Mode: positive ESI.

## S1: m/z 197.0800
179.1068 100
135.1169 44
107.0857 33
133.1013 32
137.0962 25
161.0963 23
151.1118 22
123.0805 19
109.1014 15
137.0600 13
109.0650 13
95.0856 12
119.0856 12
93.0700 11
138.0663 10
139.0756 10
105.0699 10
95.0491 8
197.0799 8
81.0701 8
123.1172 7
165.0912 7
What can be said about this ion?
Mass differences fit C2H4O2 to 137.0600, C2H2O3 to 123.0805. Fragments with one fitting formula: 138.0663 C6H8N3O+, 137.0962 C9H13O+, 123.0805 C8H11O+, 119.0856 C9H11+, 109.1014 C8H13+, 109.0650 C7H9O+, 107.0857 C8H11+, 105.0699 C8H9+, 95.0856 C7H11+, 95.0491 C6H7O+, 93.0700 C7H9+, 81.0701 C6H9+. Observed at 354 s.

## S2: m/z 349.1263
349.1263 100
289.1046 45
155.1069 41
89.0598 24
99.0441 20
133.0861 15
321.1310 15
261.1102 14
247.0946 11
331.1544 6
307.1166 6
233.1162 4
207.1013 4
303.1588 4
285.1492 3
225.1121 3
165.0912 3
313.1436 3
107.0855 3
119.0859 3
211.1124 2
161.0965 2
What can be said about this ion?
C16H22NaO7+; most likely C16H22O7 as [M+Na]+. No structure assigned. Observed at 353 s.
Peak formulas, by exact mass: 89.0598 C4H9O2+ | 99.0441 C5H7O2+ | 107.0855 C8H11+ | 119.0859 C9H11+ | 133.0861 C6H13O3+ | 155.1069 C9H15O2+ | 161.0965 C11H13O+ | 165.0912 C10H13O2+ | 207.1013 C12H15O3+ | 211.1124 C15H15O+ | 225.1121 C12H17O4+ | 247.0946 C12H16NaO4+ | 261.1102 C13H18NaO4+ | 289.1046 C14H18NaO5+ | 307.1166 C14H20NaO6+ | 321.1310 C15H22NaO6+ | 349.1263 C16H22NaO7+ (precursor)

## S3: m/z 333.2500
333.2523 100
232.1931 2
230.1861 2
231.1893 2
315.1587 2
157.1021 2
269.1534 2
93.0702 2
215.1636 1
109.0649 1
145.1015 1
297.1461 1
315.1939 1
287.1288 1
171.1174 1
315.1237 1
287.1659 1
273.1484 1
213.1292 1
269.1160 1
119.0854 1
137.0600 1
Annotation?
Fragments with one fitting formula: 119.0854 C9H11+, 109.0649 C7H9O+, 93.0702 C7H9+. Observed at 377 s.

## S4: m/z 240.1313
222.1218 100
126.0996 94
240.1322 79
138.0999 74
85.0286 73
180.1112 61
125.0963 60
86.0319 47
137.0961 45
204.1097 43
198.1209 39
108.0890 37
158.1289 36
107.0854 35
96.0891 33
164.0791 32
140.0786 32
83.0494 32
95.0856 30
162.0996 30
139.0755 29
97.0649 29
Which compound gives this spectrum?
Ion formula C13H19O4+; adduct and structure open. The selected precursor is its M+1 isotope peak. Observed at 369 s.

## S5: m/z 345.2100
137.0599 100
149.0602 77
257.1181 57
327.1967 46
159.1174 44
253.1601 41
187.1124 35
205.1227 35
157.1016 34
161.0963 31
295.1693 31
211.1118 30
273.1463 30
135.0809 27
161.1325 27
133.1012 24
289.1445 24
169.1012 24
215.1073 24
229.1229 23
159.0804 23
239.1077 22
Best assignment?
Fragments with one fitting formula: 169.1012 C13H13+, 161.1325 C12H17+, 159.1174 C12H15+, 157.1016 C12H13+, 135.0809 C9H11O+, 133.1012 C10H13+. Observed at 372 s.

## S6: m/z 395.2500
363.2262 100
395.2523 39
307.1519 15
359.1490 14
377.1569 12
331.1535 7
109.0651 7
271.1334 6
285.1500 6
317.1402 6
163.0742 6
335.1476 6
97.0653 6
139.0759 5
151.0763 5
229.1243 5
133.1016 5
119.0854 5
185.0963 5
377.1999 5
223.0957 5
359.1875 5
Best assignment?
Fragments with one fitting formula: 139.0759 C8H11O2+, 133.1016 C10H13+, 119.0854 C9H11+, 109.0651 C7H9O+, 97.0653 C6H9O+. Observed at 378 s.

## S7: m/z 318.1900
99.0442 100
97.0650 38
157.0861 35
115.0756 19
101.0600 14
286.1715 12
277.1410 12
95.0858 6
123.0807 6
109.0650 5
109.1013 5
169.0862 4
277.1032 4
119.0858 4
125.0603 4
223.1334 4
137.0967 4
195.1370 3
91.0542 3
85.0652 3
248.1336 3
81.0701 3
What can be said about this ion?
Fragments with one fitting formula: 157.0861 C8H13O3+, 123.0807 C8H11O+, 115.0756 C6H11O2+, 109.1013 C8H13+, 109.0650 C7H9O+, 101.0600 C5H9O2+, 99.0442 C5H7O2+, 97.0650 C6H9O+, 95.0858 C7H11+. Formula candidates: C15H28NO6+ (score 0.24, explains 83%). Observed at 365 s.

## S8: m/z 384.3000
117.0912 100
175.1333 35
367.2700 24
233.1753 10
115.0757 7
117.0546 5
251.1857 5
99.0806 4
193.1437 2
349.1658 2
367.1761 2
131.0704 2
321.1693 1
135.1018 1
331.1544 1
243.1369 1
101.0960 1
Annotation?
Fragments with one fitting formula: 117.0912 C6H13O2+, 115.0757 C6H11O2+. Observed at 376 s.

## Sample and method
Species: Pseudo-nitzschia multiseries
Acquired on: Q-Exactive
Extract: unfiltered
Material: culture dissolved organic matter
Data set: Pseudonitzschia Metabolomes
